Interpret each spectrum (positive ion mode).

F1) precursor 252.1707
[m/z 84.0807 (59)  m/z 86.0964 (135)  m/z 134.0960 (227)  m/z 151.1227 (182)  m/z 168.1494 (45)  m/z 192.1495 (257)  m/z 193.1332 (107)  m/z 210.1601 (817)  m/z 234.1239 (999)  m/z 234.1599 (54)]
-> Tentative composition C13H22N3O2+. Another ion of the same compound would help confirm this. It comes off at 115 s.
Assigned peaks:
  234.1599 C13H20N3O+ (H2O lost)
  210.1601 C11H20N3O+ (C2H2O lost)
  193.1332 C11H17N2O+ (C2H5NO lost)
  192.1495 C11H18N3+ (C2H4O2 lost)
  168.1494 C9H18N3+ (C4H4O2 lost)
  151.1227 C9H15N2+
  134.0960 C9H12N+
  86.0964 C5H12N+
  84.0807 C5H10N+

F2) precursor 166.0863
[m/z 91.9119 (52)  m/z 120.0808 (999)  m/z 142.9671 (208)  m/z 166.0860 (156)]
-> [M+H]+ of C9H11NO2; a weak lead is Phenylalanine, NC(Cc1ccccc1)C(=O)O or something close to it. Likely class: Carboxylic acids and derivatives. It comes off at 89 s.
Chance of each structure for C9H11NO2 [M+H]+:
  Phenylalanine, NC(Cc1ccccc1)C(=O)O, p=45%
  not listed, p=55%
Assigned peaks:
  166.0860 C9H12NO2+ (precursor)
  120.0808 C8H10N+ (CH2O2 lost)

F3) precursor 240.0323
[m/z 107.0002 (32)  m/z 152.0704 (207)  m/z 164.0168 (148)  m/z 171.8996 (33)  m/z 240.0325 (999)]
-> Tentative composition C10H10NO4S+. It comes off at 95 s.
Chance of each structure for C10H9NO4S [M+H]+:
  7-Amino-4-hydroxynaphthalene-2-sulfonic acid, Nc1ccc2c(O)cc(S(=O)(=O)O)cc2c1, p=11%
  not listed, p=89%
Assigned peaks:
  240.0325 C10H10NO4S+ (precursor)
  164.0168 C8H6NOS+ (C2H4O3 lost)
  152.0704 C8H10NO2+ (C2O2S lost)

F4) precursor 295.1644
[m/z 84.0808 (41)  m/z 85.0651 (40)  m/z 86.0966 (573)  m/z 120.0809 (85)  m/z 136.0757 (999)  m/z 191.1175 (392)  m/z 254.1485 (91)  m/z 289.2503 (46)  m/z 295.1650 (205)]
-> [M+H]+ of C15H22N2O4; a weak lead is H-Tyr-Leu-OH, CC(C)CC(NC(=O)C(N)Cc1ccc(O)cc1)C(=O)O or something close to it. This scan alone may not settle the call. It comes off at 82 s.
Assigned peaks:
  295.1650 C15H23N2O4+ (precursor)
  191.1175 C11H15N2O+
  136.0757 C8H10NO+
  120.0809 C8H10N+
  86.0966 C5H12N+
  85.0651 C5H9O+
  84.0808 C5H10N+

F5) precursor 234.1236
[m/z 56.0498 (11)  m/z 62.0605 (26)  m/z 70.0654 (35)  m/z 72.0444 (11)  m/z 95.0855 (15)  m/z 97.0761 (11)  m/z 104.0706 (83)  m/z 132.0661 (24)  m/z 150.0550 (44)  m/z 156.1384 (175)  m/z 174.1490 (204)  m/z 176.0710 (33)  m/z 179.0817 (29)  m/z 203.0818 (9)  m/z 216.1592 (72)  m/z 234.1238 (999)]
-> By mass alone: 156.1384 C9H18NO+, 104.0706 C4H10NO2+, 97.0761 C5H9N2+, 95.0855 C7H11+, 72.0444 C3H6NO+, 70.0654 C4H8N+, 62.0605 C2H8NO+, 56.0498 C3H6N+. Often a marker: 70.0654 (proline immonium); isomers are possible. Formula: undetermined. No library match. It comes off at 116 s.

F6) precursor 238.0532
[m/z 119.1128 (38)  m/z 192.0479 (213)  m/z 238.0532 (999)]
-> Ion C11H12NO3S+, likely [M+H]+ of C11H11NO3S; structure open. This scan alone may not settle the call. It comes off at 107 s.
Chance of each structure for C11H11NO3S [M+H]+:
  3-(1,3-benzothiazol-2-yl)-2-methoxypropanoic acid, COC(Cc1nc2ccccc2s1)C(=O)O, p=10%
  2-(7-methyl-3-oxo-4H-1,4-benzothiazin-2-yl)acetic acid, Cc1ccc2c(c1)SC(CC(=O)O)C(=O)N2, p=4%
  not listed, p=86%
Assigned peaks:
  238.0532 C11H12NO3S+ (precursor)
  192.0479 C10H10NOS+ (CH2O2 lost)

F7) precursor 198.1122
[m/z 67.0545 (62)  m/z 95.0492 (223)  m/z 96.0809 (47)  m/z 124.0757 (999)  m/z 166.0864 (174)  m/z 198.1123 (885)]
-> Ion C10H16NO3+, likely [M+H]+ of C10H15NO3; structure open. It comes off at 99 s.
Assigned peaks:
  198.1123 C10H16NO3+ (precursor)
  166.0864 C9H12NO2+ (CH4O lost)
  124.0757 C7H10NO+ (C3H6O2 lost)
  96.0809 C6H10N+
  95.0492 C6H7O+
  67.0545 C5H7+

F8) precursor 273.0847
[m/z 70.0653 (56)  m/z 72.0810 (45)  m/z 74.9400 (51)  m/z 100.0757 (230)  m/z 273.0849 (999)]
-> Tentative composition C12H14N2NaO4+. Another ion of the same compound would help confirm this. It comes off at 79 s.
Assigned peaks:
  273.0849 C12H14N2NaO4+ (precursor)
  100.0757 C5H10NO+
  72.0810 C4H10N+
  70.0653 C4H8N+

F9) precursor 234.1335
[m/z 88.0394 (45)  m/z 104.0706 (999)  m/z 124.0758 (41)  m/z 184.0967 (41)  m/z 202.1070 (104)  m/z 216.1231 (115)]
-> [M+H]+ of C10H19NO5; best candidate, uncertain: Methyl pantothenate, COC(=O)CCNC(=O)C(O)C(C)(C)CO. Likely class: Carboxylic acids and derivatives. It comes off at 96 s.
Chance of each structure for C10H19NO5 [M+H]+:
  Methyl pantothenate, COC(=O)CCNC(=O)C(O)C(C)(C)CO, p=64%
  not listed, p=36%
Assigned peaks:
  216.1231 C10H18NO4+ (H2O lost)
  202.1070 C9H16NO4+ (CH4O lost)
  184.0967 C9H14NO3+ (CH6O2 lost)
  124.0758 C7H10NO+
  104.0706 C4H10NO2+
  88.0394 C3H6NO2+

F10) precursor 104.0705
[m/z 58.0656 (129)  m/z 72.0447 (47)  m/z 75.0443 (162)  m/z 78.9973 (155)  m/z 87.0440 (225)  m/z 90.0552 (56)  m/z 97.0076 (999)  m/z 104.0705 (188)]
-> Ion formula C4H10NO2+; adduct and structure open. May be an in-source fragment. Some main peaks are unassigned, so the spectrum may be mixed. It comes off at 98 s.

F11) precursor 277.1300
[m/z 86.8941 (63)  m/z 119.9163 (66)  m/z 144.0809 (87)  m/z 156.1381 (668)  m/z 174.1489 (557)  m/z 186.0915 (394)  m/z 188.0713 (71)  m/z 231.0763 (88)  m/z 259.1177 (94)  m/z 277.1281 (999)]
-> By mass alone: 174.1489 C9H20NO2+, 156.1381 C9H18NO+, 144.0809 C10H10N+. Formula: undetermined. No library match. It comes off at 115 s.

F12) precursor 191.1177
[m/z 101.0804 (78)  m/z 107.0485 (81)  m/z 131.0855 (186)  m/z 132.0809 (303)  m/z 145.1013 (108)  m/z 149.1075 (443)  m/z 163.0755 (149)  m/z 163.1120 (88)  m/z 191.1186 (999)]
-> Tentative composition C11H15N2O+. It comes off at 83 s.
Chance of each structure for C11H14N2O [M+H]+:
  N-Acetylnornicotine, CC(=O)N1CCCC1c1cccnc1, p=16%
  not listed, p=84%
Assigned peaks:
  191.1186 C11H15N2O+ (precursor)
  149.1075 C9H13N2+ (C2H2O lost)
  132.0809 C9H10N+ (C2H5NO lost)
  131.0855 C10H11+ (CH4N2O lost)
  107.0485 C7H7O+ (C4H8N2 lost)

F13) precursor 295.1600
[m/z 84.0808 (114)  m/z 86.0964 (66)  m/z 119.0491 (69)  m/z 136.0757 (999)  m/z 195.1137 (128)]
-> By mass alone: 136.0757 C8H10NO+, 86.0964 C5H12N+, 84.0808 C5H10N+. Often a marker: 136.0757 (tyrosine immonium); isomers are possible. Tentative formulas, best first: C10H23N4O6+ (78% of fragment height). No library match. It comes off at 116 s.

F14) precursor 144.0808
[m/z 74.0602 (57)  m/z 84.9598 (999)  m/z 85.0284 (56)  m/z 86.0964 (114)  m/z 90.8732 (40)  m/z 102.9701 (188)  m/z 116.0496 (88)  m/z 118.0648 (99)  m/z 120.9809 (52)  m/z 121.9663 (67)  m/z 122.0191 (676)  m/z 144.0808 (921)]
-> By mass alone: 118.0648 C8H8N+, 116.0496 C8H6N+. Formula: undetermined. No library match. It comes off at 114 s.

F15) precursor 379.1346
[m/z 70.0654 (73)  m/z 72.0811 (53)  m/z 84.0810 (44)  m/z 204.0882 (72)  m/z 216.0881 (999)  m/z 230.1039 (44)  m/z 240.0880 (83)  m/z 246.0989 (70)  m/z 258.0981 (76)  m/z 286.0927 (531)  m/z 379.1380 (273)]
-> Ion C15H19N6O6+, likely [M+H]+ of C15H18N6O6; structure open. It comes off at 116 s.
Chance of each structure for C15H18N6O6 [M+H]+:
  COC(=O)NC(C(=O)O)C(O)Cc1c(C)nc2n(C)c3nc[nH]c3c(=O)n12 (in silico), p=22%
  not listed, p=78%
Assigned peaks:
  379.1380 C15H19N6O6+ (precursor)
  286.0927 C13H12N5O3+ (C2H7NO3 lost)
  246.0989 C11H12N5O2+
  240.0880 C12H10N5O+
  230.1039 C11H12N5O+
  216.0881 C10H10N5O+
  204.0882 C9H10N5O+
  84.0810 C5H10N+
  72.0811 C4H10N+
  70.0654 C4H8N+

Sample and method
Species: Mus musculus
Mass spectrometer: Q Exactive
Social defeat: SD
Method: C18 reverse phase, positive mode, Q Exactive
Time: day 62
Latitude and longitude as deposited: 40.10 N, 107.25 W
Setting: normal light:dark cycle
Material: feces
Strain: C57BL/6N
Treatment: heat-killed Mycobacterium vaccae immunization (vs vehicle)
Dataset: ONR Primary - Stool
